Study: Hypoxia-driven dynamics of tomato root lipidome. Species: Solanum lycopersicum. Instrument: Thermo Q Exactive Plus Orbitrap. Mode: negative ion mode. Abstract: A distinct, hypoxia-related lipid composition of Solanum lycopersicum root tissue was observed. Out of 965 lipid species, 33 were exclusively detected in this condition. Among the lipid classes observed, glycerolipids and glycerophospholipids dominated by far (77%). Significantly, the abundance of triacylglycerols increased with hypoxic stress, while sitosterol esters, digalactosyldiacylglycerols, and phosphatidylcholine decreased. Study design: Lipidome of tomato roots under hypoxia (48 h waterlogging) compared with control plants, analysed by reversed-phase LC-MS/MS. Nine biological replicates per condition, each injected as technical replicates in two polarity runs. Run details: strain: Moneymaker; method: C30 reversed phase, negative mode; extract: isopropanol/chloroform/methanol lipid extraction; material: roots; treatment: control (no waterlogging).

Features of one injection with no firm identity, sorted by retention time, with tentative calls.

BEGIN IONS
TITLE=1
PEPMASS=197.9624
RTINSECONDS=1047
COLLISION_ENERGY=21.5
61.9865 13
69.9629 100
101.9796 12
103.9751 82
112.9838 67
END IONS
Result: Reads as inorganic or metal-containing ion. Confidence 0.65.

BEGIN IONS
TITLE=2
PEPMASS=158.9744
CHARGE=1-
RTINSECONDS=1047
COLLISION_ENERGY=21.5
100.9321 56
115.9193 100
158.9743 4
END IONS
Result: Reads as inorganic or metal-containing ion. Confidence 0.80.

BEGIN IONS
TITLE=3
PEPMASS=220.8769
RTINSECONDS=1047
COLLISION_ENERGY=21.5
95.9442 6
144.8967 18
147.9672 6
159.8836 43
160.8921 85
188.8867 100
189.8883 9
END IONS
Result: Reads as inorganic or metal-containing ion. Confidence 0.80.

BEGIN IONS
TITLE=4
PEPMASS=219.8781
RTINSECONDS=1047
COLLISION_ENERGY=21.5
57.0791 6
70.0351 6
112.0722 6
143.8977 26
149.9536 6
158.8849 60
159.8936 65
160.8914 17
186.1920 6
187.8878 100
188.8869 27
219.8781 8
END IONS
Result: Reads as inorganic or metal-containing ion. Confidence 0.80.

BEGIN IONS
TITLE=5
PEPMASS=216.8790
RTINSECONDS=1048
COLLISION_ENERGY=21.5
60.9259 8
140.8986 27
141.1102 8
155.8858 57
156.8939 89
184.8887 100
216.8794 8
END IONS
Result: Reads as inorganic or metal-containing ion. Confidence 0.80.

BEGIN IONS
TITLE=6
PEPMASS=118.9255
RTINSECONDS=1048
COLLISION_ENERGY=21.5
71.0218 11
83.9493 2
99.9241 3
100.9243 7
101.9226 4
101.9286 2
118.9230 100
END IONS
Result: Reads as inorganic or metal-containing ion. Confidence 0.80. The spectrum may be mixed.

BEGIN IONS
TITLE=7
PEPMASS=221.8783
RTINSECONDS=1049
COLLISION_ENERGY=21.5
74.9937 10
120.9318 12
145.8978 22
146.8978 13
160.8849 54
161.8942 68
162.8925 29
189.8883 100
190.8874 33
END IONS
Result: Reads as inorganic or metal-containing ion. Confidence 0.80.

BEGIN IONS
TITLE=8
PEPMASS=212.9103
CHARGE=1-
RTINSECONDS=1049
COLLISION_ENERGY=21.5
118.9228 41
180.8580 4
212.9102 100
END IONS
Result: Reads as inorganic or metal-containing ion. Confidence 0.80.
